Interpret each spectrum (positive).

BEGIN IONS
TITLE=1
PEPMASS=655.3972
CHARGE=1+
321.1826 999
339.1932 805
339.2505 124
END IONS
Ion formula probably C40H56NaO6+. (p = 0.75). Elutes at 5.9 min.
Annotated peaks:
- 321.1826 C20H26NaO2+
- 339.1932 C20H28NaO3+
- 339.2505 C18H36NaO4+

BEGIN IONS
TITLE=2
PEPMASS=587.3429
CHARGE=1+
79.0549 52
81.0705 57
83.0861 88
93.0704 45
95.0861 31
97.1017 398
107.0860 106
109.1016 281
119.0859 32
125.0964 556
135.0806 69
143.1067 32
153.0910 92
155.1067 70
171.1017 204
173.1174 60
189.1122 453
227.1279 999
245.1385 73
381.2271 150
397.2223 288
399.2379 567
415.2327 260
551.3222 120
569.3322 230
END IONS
Ion formula probably C30H51O11+. (p = 0.62). Elutes at 6.0 min.
Annotated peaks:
- 79.0549 C6H7+
- 81.0705 C6H9+
- 83.0861 C6H11+
- 93.0704 C7H9+
- 97.1017 C7H13+
- 107.0860 C8H11+
- 109.1016 C8H13+
- 125.0964 C8H13O+
- 135.0806 C9H11O+
- 153.0910 C9H13O2+
- 155.1067 C9H15O2+
- 171.1017 C9H15O3+
- 173.1174 C9H17O3+
- 189.1122 C9H17O4+
- 227.1279 C12H19O4+
- 245.1385 C12H21O5+
- 381.2271 C21H33O6+
- 397.2223 C21H33O7+
- 399.2379 C21H35O7+
- 415.2327 C21H35O8+
- 551.3222 C30H47O9+ loss of 2 H2O
- 569.3322 C30H49O10+ loss of H2O

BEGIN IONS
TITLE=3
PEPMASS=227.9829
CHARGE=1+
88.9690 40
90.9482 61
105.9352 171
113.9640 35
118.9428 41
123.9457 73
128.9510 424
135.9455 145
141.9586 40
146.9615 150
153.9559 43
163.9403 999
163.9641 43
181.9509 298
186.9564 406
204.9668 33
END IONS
Reads as inorganic or metal-containing ion. (p = 0.80). Elutes at 6.0 min.

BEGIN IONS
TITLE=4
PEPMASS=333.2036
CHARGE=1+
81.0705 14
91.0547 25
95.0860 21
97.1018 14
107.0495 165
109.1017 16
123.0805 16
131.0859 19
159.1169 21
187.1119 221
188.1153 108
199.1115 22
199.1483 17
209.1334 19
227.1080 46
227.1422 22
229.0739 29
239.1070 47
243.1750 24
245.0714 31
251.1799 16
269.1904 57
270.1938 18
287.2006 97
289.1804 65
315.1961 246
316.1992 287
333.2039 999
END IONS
Ion formula probably C18H30NaO4+. This spectrum alone may not be enough to confirm it. Elutes at 6.0 min.

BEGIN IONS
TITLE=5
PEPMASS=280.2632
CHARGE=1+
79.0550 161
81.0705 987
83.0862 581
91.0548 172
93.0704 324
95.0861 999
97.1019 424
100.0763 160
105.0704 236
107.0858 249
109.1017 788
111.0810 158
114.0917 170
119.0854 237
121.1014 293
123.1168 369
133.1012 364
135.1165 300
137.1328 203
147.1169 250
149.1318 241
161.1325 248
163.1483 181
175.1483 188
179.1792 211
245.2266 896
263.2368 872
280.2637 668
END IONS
Probably FA 18:2 amide, C18H33NO, as [M+H]+. (p = 0.79). Elutes at 6.1 min.
Annotated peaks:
- 79.0550 C6H7+
- 81.0705 C6H9+
- 83.0862 C6H11+
- 91.0548 C7H7+
- 93.0704 C7H9+
- 95.0861 C7H11+
- 97.1019 C7H13+
- 100.0763 C5H10NO+
- 105.0704 C8H9+
- 107.0858 C8H11+
- 109.1017 C8H13+
- 111.0810 C7H11O+
- 114.0917 C6H12NO+
- 119.0854 C9H11+
- 123.1168 C9H15+
- 133.1012 C10H13+
- 135.1165 C10H15+
- 137.1328 C10H17+
- 147.1169 C11H15+
- 149.1318 C11H17+
- 163.1483 C12H19+
- 179.1792 C13H23+
- 245.2266 C18H29+ loss of H2O + NH3
- 263.2368 C18H31O+ loss of NH3
- 280.2637 precursor

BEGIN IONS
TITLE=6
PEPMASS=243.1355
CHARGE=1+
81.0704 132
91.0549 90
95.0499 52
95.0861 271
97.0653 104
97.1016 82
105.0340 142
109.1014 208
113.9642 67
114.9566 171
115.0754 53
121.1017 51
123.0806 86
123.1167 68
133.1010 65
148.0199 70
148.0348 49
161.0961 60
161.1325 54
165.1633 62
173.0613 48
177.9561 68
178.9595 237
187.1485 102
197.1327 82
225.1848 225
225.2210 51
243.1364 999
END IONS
By mass alone: 161.1325 C12H17+, 161.0961 C11H13O+, 133.1010 C10H13+, 123.1167 C9H15+, 123.0806 C8H11O+, 115.0754 C6H11O2+, 109.1014 C8H13+, 97.1016 C7H13+, 97.0653 C6H9O+, 95.0861 C7H11+, 81.0704 C6H9+. Formula: undetermined. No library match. Elutes at 6.1 min.

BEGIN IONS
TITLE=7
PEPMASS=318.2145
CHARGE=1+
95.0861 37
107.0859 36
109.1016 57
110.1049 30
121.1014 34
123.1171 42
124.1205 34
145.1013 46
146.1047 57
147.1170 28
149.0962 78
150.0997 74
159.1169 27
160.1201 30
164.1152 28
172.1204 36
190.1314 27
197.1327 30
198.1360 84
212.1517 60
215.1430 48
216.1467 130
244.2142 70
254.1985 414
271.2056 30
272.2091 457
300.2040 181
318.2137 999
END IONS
Neutral losses: H2O to 300.2040, CH2O2 to 272.2091, CH2O2 + H2O to 254.1985, C2H2O3 to 244.2142. By mass alone: 149.0962 C10H13O+, 147.1170 C11H15+, 123.1171 C9H15+, 109.1016 C8H13+, 107.0859 C8H11+, 95.0861 C7H11+. Formula: undetermined. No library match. Elutes at 6.1 min.

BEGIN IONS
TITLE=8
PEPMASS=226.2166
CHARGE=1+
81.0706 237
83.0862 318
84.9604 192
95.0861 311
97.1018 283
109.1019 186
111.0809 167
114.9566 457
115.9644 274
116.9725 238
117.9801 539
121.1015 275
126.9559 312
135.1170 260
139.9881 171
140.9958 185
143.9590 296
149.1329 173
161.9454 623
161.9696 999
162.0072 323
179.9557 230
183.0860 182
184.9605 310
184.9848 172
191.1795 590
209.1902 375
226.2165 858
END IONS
Ion formula probably C14H28NO+. This spectrum alone may not be enough to confirm it. Much of the strong signal is not assigned to this ion. Elutes at 6.1 min.

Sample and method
Source: Mus musculus
Acquired on: Q Exactive
Study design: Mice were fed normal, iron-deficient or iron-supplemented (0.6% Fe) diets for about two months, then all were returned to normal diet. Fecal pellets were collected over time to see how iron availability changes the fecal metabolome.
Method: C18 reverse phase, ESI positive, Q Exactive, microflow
Material: feces
Extract: methanol-water (4:1)
Dataset: 09182020 Mouse diet study microflow
